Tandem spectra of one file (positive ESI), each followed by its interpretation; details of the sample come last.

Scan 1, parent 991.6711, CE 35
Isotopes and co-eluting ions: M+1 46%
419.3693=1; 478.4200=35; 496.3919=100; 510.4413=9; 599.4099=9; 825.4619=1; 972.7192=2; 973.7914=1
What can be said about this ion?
A weak lead: LPC 16:0, C24H50NO7P, [2M+H]+. This ion alone may not settle the call. RT = 5361 s.
Fragment ions: 599.4099: C28H59N2O11+

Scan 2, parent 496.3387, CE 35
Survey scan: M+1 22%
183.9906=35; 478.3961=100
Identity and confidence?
Best ion formula, uncertain: C24H51NO7P+. A better scan would help confirm this. Some main peaks are unassigned, so the spectrum may be mixed. RT = 5364 s

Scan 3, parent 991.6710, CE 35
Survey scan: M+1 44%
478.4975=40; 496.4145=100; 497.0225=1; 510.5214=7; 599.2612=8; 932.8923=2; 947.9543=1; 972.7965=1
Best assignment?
Best ion formula, uncertain: C48H101N2O14P2+. This ion alone may not settle the call. RT = 5358 s.
Fragment ions: 478.4975: C32H64NO+; 599.2612: C22H49O14P2+

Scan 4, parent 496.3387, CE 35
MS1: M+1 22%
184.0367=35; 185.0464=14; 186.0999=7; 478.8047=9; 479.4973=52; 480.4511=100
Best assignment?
Best ion formula, uncertain: C24H51NO7P+. Some main peaks are unassigned, so the spectrum may be mixed. RT = 5365 s

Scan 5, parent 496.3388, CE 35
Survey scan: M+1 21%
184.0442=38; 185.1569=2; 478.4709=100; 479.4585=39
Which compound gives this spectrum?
Best ion formula, uncertain: C24H51NO7P+. A better scan would help confirm this. Some main peaks are unassigned, so the spectrum may be mixed. RT = 5363 s

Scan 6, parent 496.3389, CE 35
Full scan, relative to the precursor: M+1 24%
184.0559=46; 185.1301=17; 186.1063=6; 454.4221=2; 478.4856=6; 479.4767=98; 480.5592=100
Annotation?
Best ion formula, uncertain: C24H51NO7P+. A better scan would help confirm this. Some main peaks are unassigned, so the spectrum may be mixed. RT = 5357 s

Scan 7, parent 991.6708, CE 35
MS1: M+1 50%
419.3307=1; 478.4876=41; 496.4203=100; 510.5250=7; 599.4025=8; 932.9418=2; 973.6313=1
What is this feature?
A weak lead: LPC 16:0, C24H50NO7P, [2M+H]+. This ion alone may not settle the call. RT = 5363 s.
Fragment ions: 510.5250: C33H68NO2+

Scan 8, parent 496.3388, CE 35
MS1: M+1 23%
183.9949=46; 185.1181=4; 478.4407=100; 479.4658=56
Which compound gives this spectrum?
Best ion formula, uncertain: C24H51NO7P+. A better scan would help confirm this. Some main peaks are unassigned, so the spectrum may be mixed. RT = 5359 s

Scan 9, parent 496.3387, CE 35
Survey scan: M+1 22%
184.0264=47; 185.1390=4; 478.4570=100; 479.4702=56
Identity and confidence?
Best ion formula, uncertain: C24H51NO7P+. A better scan would help confirm this. Some main peaks are unassigned, so the spectrum may be mixed. RT = 5365 s

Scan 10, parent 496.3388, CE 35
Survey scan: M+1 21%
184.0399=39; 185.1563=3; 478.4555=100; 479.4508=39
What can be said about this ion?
Best ion formula, uncertain: C24H51NO7P+. A better scan would help confirm this. Some main peaks are unassigned, so the spectrum may be mixed. RT = 5366 s

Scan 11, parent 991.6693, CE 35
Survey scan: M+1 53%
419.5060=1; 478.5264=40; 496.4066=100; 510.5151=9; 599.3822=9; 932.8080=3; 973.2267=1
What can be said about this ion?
A weak lead: LPC 16:0, C24H50NO7P, [2M+H]+. This ion alone may not settle the call. RT = 5365 s.
Fragment ions: 599.3822: C29H61O8P2+

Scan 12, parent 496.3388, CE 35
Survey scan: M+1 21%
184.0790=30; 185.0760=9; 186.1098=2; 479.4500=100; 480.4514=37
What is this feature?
Best ion formula, uncertain: C24H51NO7P+. Some main peaks are unassigned, so the spectrum may be mixed. RT = 5364 s

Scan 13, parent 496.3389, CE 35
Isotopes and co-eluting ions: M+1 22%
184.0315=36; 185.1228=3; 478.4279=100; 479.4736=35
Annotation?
Best ion formula, uncertain: C24H51NO7P+. A better scan would help confirm this. Some main peaks are unassigned, so the spectrum may be mixed. RT = 5361 s

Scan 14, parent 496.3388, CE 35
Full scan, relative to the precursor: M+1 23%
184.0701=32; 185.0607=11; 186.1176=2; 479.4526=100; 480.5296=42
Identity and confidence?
Best ion formula, uncertain: C24H51NO7P+. A better scan would help confirm this. Some main peaks are unassigned, so the spectrum may be mixed. RT = 5360 s

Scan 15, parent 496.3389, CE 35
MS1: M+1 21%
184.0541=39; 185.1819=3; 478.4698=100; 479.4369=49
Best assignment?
Best ion formula, uncertain: C24H51NO7P+. A better scan would help confirm this. Some main peaks are unassigned, so the spectrum may be mixed. RT = 5358 s

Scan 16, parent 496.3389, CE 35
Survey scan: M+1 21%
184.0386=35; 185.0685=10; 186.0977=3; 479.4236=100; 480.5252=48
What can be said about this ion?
Best ion formula, uncertain: C24H51NO7P+. A better scan would help confirm this. Some main peaks are unassigned, so the spectrum may be mixed. RT = 5359 s

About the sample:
Listed for the study as a whole: Petroselinum crispum, blank sample
Instrument: LTQ-FT (Thermo Fisher Scientific)
Run details: treatment: cultivation shelf grown; cultivar: Paramount; tissue: root; organism: Petroselinum crispum
Data set: LC-MS analysis of parsley
Accession: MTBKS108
